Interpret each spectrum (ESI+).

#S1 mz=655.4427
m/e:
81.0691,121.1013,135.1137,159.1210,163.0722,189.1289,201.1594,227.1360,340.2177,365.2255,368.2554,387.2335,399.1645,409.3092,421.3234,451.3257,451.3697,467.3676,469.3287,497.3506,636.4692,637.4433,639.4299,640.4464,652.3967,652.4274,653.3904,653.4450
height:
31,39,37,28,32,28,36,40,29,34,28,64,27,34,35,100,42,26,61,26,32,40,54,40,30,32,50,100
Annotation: Small ions: 121.1013 C9H13+. Observed at 7.1 min.

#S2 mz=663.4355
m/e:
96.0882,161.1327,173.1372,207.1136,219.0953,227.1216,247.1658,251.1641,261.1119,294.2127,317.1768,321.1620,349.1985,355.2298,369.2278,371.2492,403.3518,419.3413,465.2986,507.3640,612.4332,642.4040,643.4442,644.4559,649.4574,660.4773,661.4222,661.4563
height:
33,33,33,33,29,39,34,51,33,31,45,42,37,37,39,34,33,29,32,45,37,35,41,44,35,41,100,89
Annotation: Small ions: 161.1327 C12H17+. Observed at 7.1 min.

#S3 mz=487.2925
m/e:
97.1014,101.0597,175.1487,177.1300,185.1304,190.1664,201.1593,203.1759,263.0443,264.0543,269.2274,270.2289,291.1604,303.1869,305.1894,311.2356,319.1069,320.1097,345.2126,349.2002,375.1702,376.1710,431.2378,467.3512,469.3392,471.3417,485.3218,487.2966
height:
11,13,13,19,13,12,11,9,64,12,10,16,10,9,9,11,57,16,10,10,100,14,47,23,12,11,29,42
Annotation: Ion formula probably C29H44O4P+. A better scan would help confirm this. Observed at 7.0 min.
Chance of each structure for C29H43O4P [M+H]+: CC(C)(C)c1cc2c(c(C(C)(C)C)c1)OP(=O)(O)Oc1c(cc(C(C)(C)C)cc1C(C)(C)C)C2: 0.28; C=CC(C)(C)c1ccc(OP(=O)(O)Oc2ccc(C(C)(C)C)cc2C(C)(C)C)c(C(C)(C)C)c1: 0.03; other: 0.69
Peak assignments: 487.2966: precursor; 375.1702: C21H28O4P+; 319.1069: C17H20O4P+; 269.2274: C20H29+; 263.0443: C13H12O4P+; 175.1487: C13H19+; 97.1014: C7H13+

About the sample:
Acquired on: maXis
Run details: run type: blank
Study: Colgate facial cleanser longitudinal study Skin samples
